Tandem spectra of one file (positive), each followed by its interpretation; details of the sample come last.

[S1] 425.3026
84.0805 ; intensité 38 C5H10N+ | 93.0692 ; intensité 3 C7H9+ | 111.0440 ; intensité 63 C6H7O2+ | 121.0650 ; intensité 5 C8H9O+ | 130.0868 ; intensité 11 C6H12NO2+ | 147.1142 ; intensité 4 | 153.0908 ; intensité 11 C9H13O2+ | 163.1487 ; intensité 4 C12H19+ | 169.0860 ; intensité 2 | 181.0861 ; intensité 4 C10H13O3+ | 219.1752 ; intensité 5 C15H23O+ | 251.2014 ; intensité 35 C16H27O2+ | 279.1966 ; intensité 12 | 407.2910 ; intensité 32 C23H39N2O4+ (H2O lost) | 425.3013 ; intensité 100 C23H41N2O5+ (precursor)
Interpretation: Ion formula probably C23H41N2O5+. Retention 9.0 min.

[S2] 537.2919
70.0646 ; intensité 2 C4H8N+ | 121.0650 ; intensité 25 C8H9O+ | 165.0410 ; intensité 6 C6H5N4O2+ | 201.1640 ; intensité 2 C15H21+ | 207.0519 ; intensité 28 C8H7N4O3+ | 219.1751 ; intensité 31 C15H23O+ | 247.0834 ; intensité 10 C11H11N4O3+ | 299.0990 ; intensité 10 C11H15N4O6+ | 341.1093 ; intensité 9 C13H17N4O7+ | 381.1411 ; intensité 8 C16H21N4O7+ | 519.2814 ; intensité 20 C26H39N4O7+ (H2O lost) | 537.2916 ; intensité 100 C26H41N4O8+ (precursor)
Interpretation: Ion formula probably C26H41N4O8+. Retention 9.0 min.

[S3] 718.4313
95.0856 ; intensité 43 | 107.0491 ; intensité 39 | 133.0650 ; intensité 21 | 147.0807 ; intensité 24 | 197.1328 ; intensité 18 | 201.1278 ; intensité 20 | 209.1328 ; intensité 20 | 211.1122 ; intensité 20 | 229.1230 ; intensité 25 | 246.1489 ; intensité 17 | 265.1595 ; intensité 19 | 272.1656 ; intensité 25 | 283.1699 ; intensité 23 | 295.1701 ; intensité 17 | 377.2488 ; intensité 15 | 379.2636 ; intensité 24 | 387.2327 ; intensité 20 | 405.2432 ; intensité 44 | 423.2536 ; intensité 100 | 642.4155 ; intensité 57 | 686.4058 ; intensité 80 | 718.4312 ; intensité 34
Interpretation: Neutral losses: CH4O to 686.4058. Formula candidates: C43H60NO8+ (95% of fragment height). If right, neutral C43H59NO8, [M+H]+. If C43H60NO8+: assigned ions: 686.4058 C42H56NO7+, 642.4155 C41H56NO5+, 423.2536 C27H35O4+, 405.2432 C27H33O3+, 387.2327 C27H31O2+, 379.2636 C26H35O2+, 295.1701 C20H23O2+, 283.1699 C19H23O2+, 265.1595 C19H21O+, 246.1489 C15H20NO2+, 229.1230 C15H17O2+, 211.1122 C15H15O+, 209.1328 C16H17+, 201.1278 C14H17O+, 197.1328 C15H17+, 147.0807 C10H11O+, 133.0650 C9H9O+, 107.0491 C7H7O+, 95.0856 C7H11+. Retention 9.4 min.

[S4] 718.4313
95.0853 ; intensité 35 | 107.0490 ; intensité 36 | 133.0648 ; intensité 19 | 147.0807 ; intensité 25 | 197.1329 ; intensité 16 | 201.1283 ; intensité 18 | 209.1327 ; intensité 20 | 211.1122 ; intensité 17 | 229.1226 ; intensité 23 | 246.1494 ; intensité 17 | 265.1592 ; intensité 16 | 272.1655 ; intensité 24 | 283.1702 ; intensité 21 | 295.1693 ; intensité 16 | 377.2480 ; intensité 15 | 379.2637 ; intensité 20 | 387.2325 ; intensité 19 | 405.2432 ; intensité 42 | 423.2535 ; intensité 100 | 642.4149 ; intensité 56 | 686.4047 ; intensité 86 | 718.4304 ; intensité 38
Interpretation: Neutral losses: CH4O to 686.4047. Formula candidates: C43H60NO8+ (91% of fragment height). If right, neutral C43H59NO8, [M+H]+. If C43H60NO8+: assigned ions: 686.4047 C42H56NO7+, 642.4149 C41H56NO5+, 423.2535 C27H35O4+, 405.2432 C27H33O3+, 387.2325 C27H31O2+, 379.2637 C26H35O2+, 377.2480 C26H33O2+, 295.1693 C20H23O2+, 283.1702 C19H23O2+, 272.1655 C17H22NO2+, 265.1592 C19H21O+, 246.1494 C15H20NO2+, 229.1226 C15H17O2+, 211.1122 C15H15O+, 209.1327 C16H17+, 201.1283 C14H17O+, 197.1329 C15H17+, 147.0807 C10H11O+, 133.0648 C9H9O+, 107.0490 C7H7O+, 95.0853 C7H11+. Retention 9.2 min.

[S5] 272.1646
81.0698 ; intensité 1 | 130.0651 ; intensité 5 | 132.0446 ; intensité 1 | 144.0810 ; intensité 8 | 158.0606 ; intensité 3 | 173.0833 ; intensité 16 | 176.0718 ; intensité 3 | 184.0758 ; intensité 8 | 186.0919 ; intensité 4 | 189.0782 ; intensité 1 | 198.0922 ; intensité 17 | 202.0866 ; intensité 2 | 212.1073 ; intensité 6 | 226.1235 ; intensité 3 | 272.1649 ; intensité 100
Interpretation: Neutral losses: C2H6O to 226.1235. Small ions: 144.0810 C10H10N+, 130.0651 C9H8N+, 81.0698 C6H9+. Possible markers: 130.0651 (indole methylene). Retention 9.5 min.

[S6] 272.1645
67.0539 ; intensité 1 | 81.0698 ; intensité 5 C6H9+ | 95.0855 ; intensité 5 C7H11+ | 118.0653 ; intensité 4 C8H8N+ | 130.0655 ; intensité 5 C9H8N+ | 132.0444 ; intensité 2 C8H6NO+ | 144.0809 ; intensité 9 C10H10N+ | 158.0606 ; intensité 2 C10H8NO+ | 172.0759 ; intensité 15 C11H10NO+ | 184.0762 ; intensité 8 C12H10NO+ (C5H12O lost) | 186.0921 ; intensité 4 C12H12NO+ (C5H10O lost) | 198.0921 ; intensité 14 C13H12NO+ (C4H10O lost) | 212.1081 ; intensité 7 | 224.2377 ; intensité 33 | 270.2434 ; intensité 18 | 272.1650 ; intensité 100 C17H22NO2+ (precursor)
Interpretation: The ion is C17H22NO2+. Likely class: Quinolines and derivatives. Retention 9.6 min.

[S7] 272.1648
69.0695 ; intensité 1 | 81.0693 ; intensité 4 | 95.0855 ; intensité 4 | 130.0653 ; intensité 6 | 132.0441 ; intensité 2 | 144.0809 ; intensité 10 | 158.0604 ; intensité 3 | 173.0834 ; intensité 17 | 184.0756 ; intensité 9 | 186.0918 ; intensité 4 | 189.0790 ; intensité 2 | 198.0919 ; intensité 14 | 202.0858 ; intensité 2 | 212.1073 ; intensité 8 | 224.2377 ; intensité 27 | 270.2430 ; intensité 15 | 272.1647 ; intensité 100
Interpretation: Small ions: 144.0809 C10H10N+, 132.0441 C8H6NO+, 130.0653 C9H8N+, 95.0855 C7H11+. Possible markers: 130.0653 (indole methylene). Retention 9.6 min.

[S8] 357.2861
70.0644 ; intensité 26 C4H8N+ | 72.0803 ; intensité 4 C4H10N+ | 83.0850 ; intensité 3 C6H11+ | 95.0849 ; intensité 5 C7H11+ | 112.0870 ; intensité 14 C5H10N3+ | 116.0704 ; intensité 29 C5H10NO2+ | 158.0922 ; intensité 21 C6H12N3O2+ | 357.2860 ; intensité 100 C18H37N4O3+ (precursor)
Interpretation: [M+H]+ of C18H36N4O3; a weak lead is Arg-C12:0, CCCCCCCCCCCC(=O)NC(CCCNC(=N)N)C(=O)O or something close to it. Likely class: Carboxylic acids and derivatives. Retention 8.8 min.
Candidates for C18H36N4O3 [M+H]+, with the chance of each: Arg-C12:0, CCCCCCCCCCCC(=O)NC(CCCNC(=N)N)C(=O)O 65% | none of these 35%

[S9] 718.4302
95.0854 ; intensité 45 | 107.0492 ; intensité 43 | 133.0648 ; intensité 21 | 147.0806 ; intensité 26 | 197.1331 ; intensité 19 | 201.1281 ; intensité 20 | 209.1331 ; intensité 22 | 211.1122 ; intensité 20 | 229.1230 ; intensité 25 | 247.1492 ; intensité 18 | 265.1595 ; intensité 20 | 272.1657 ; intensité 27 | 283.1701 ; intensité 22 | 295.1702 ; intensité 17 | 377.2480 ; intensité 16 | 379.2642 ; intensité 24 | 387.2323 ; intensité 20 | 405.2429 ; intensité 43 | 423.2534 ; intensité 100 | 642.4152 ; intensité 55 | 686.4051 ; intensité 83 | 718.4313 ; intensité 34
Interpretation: Neutral losses: CH4O to 686.4051. Small ions: 107.0492 C7H7O+, 95.0854 C7H11+. Retention 9.4 min.

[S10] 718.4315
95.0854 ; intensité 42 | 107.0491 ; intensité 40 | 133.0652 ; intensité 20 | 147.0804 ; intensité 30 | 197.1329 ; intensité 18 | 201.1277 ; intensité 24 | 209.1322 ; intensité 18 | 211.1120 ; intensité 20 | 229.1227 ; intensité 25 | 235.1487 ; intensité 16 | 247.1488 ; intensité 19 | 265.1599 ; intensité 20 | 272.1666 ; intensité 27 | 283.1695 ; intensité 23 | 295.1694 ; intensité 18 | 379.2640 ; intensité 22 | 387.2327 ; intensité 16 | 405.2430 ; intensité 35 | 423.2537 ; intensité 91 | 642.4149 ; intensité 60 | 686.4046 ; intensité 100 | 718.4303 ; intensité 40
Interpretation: Neutral losses: CH4O to 686.4046. Formula candidates: C43H60NO8+ (91% of fragment height). If right, neutral C43H59NO8, [M+H]+. If C43H60NO8+: peaks explained: 686.4046 C42H56NO7+, 642.4149 C41H56NO5+, 423.2537 C27H35O4+, 405.2430 C27H33O3+, 387.2327 C27H31O2+, 379.2640 C26H35O2+, 295.1694 C20H23O2+, 283.1695 C19H23O2+, 247.1488 C19H19+, 235.1487 C18H19+, 229.1227 C15H17O2+, 211.1120 C15H15O+, 209.1322 C16H17+, 201.1277 C14H17O+, 197.1329 C15H17+, 147.0804 C10H11O+, 133.0652 C9H9O+, 107.0491 C7H7O+, 95.0854 C7H11+. Retention 9.1 min.

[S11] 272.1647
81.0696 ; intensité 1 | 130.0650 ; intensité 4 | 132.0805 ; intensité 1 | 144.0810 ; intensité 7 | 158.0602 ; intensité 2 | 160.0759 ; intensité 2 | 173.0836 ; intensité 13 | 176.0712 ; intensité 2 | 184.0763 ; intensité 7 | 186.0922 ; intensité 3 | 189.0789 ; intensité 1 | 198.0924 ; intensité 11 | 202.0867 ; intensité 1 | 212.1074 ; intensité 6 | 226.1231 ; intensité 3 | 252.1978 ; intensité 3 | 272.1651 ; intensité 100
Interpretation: Neutral losses: C2H6O to 226.1231. Small ions: 144.0810 C10H10N+, 132.0805 C9H10N+, 130.0650 C9H8N+. Possible markers: 130.0650 (indole methylene). Retention 9.2 min.

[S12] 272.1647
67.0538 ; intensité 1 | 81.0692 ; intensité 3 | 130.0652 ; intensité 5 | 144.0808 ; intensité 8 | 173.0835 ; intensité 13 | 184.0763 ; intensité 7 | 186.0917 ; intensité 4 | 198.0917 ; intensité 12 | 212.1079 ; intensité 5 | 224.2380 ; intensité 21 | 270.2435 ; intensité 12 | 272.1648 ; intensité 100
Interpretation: Small ions: 144.0808 C10H10N+, 130.0652 C9H8N+. Possible markers: 130.0652 (indole methylene). Retention 9.6 min.

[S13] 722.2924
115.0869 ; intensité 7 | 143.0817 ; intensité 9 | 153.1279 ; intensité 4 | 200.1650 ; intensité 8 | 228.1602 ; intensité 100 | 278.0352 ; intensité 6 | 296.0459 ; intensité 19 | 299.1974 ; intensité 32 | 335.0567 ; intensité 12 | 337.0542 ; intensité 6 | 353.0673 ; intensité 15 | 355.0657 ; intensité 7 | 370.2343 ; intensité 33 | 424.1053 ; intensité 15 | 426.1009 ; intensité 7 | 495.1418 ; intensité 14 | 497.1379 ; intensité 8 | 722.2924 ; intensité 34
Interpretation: Small ions: 143.0817 C6H11N2O2+, 115.0869 C5H11N2O+. Retention 9.1 min.

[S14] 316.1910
130.0646 ; intensité 6 C9H8N+ | 158.0595 ; intensité 5 C10H8NO+ | 173.0834 ; intensité 16 C11H11NO+• | 184.0758 ; intensité 23 C12H10NO+ | 186.0916 ; intensité 37 C12H12NO+ | 196.0772 ; intensité 6 | 198.0916 ; intensité 20 C13H12NO+ | 202.0869 ; intensité 14 C12H12NO2+ | 210.0916 ; intensité 37 | 224.1070 ; intensité 14 | 238.1228 ; intensité 7 C16H16NO+ (C3H10O2 lost) | 298.1800 ; intensité 100 C19H24NO2+ (H2O lost) | 316.1907 ; intensité 98 C19H26NO3+ (precursor)
Interpretation: Ion C19H26NO3+, likely [M+H]+ of C19H25NO3; structure open. Retention 8.9 min.

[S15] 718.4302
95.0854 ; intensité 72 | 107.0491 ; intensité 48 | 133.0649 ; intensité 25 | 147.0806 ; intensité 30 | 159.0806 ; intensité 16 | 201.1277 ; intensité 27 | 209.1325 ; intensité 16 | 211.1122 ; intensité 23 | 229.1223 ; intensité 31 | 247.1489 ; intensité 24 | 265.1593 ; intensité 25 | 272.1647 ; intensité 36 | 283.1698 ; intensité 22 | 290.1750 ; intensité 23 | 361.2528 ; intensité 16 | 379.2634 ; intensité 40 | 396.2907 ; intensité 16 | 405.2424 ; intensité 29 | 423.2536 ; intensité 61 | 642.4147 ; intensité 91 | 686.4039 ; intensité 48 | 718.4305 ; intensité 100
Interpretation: Neutral losses: CH4O to 686.4039. Small ions: 107.0491 C7H7O+, 95.0854 C7H11+. Formula candidates: C36H65NO11P+ (100% of fragment height); C43H60NO8+ (100% of fragment height). Retention 9.6 min.

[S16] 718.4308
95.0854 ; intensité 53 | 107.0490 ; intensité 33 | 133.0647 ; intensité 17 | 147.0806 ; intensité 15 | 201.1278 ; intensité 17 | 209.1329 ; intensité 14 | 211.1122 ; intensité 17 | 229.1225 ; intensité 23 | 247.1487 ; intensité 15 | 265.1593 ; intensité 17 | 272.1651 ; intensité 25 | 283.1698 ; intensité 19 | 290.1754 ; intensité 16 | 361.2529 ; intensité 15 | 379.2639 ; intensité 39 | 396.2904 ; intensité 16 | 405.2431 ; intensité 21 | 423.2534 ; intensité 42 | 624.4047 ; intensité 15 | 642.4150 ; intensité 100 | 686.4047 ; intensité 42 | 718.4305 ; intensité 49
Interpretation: Neutral losses: CH4O to 686.4047. Small ions: 107.0490 C7H7O+, 95.0854 C7H11+. Formula candidates: C43H60NO8+ (100% of fragment height). Retention 9.6 min.

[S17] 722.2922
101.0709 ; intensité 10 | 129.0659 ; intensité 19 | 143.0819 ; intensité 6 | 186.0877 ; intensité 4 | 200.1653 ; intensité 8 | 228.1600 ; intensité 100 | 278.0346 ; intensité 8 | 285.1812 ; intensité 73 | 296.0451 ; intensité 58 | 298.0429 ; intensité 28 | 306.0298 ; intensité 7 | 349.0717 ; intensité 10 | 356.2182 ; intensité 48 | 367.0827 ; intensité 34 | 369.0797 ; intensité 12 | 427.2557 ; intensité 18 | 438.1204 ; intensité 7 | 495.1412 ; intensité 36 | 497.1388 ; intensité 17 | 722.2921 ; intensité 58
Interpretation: Small ions: 143.0819 C6H11N2O2+, 129.0659 C5H9N2O2+, 101.0709 C4H9N2O+. Retention 9.0 min.

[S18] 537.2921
83.0850 ; intensité 1 C6H11+ | 99.0439 ; intensité 2 C5H7O2+ | 121.0648 ; intensité 28 C8H9O+ | 165.0413 ; intensité 6 C6H5N4O2+ | 167.0567 ; intensité 4 C6H7N4O2+ | 201.1641 ; intensité 2 C15H21+ | 207.0520 ; intensité 26 C8H7N4O3+ | 217.0729 ; intensité 2 C10H9N4O2+ | 219.1750 ; intensité 35 C15H23O+ | 247.0826 ; intensité 10 C11H11N4O3+ | 273.0993 ; intensité 5 C15H15NO4+• | 299.0999 ; intensité 12 C13H17NO7+• | 341.1108 ; intensité 12 C15H19NO8+• | 367.2131 ; intensité 3 | 381.1418 ; intensité 9 C18H23NO8+• | 385.2240 ; intensité 6 C21H29N4O3+ | 519.2817 ; intensité 22 C26H39N4O7+ (H2O lost) | 537.2916 ; intensité 100 C26H41N4O8+ (precursor)
Interpretation: Ion C26H41N4O8+, likely [M+H]+ of C26H40N4O8; structure open. Retention 9.0 min.

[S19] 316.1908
144.0815 ; intensité 2 C10H10N+ | 173.0841 ; intensité 16 C11H11NO+• | 186.0922 ; intensité 9 C12H12NO+ | 202.0867 ; intensité 11 C12H12NO2+ | 259.0761 ; intensité 2 | 316.1915 ; intensité 100 C19H26NO3+ (precursor)
Interpretation: Ion C19H26NO3+, likely [M+H]+ of C19H25NO3; structure open. Likely class: Quinolines and derivatives. Retention 9.4 min.

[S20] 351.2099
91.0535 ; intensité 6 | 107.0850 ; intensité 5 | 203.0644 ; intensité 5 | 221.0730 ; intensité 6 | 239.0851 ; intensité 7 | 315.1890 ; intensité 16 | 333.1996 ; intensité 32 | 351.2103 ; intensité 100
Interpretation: Neutral losses: H2O to 333.1996, 2 H2O to 315.1890. Formula candidates: C19H31N2O2S+ (57% of fragment height). If right, neutral C19H30N2O2S, [M+H]+. If C19H31N2O2S+: peaks explained: 333.1996 C19H29N2OS+, 315.1890 C19H27N2S+, 239.0851 C11H15N2O2S+, 107.0850 C8H11+, 91.0535 C7H7+. Retention 8.9 min.

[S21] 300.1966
174.0916 ; intensité 38 C11H12NO+ | 186.0919 ; intensité 6 C12H12NO+ | 197.0838 ; intensité 3 | 252.1744 ; intensité 4 C18H22N+ (CH4O2 lost) | 284.2017 ; intensité 12 | 300.1962 ; intensité 100 C19H26NO2+ (precursor)
Interpretation: Ion C19H26NO2+, likely [M+H]+ of C19H25NO2; structure open. A better scan would help confirm this. Retention 9.5 min.

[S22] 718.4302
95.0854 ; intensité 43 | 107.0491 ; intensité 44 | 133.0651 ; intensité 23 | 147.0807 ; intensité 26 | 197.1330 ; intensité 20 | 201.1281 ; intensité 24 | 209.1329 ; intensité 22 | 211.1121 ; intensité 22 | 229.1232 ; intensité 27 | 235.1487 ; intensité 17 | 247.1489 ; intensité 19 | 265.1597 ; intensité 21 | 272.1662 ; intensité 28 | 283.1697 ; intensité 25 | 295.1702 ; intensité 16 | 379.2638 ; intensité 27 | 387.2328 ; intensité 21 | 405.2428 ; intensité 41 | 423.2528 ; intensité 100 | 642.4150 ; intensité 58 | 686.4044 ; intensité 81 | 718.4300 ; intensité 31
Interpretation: Neutral losses: CH4O to 686.4044. Small ions: 107.0491 C7H7O+, 95.0854 C7H11+. Formula candidates: C36H65NO11P+ (95% of fragment height). Retention 9.4 min.

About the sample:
Organism or sample type: Burkholderia thailandensis
MS platform: impact II
Preparation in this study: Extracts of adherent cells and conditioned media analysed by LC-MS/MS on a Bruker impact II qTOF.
Sample: strain: E264; material: bacterial culture extract
Study: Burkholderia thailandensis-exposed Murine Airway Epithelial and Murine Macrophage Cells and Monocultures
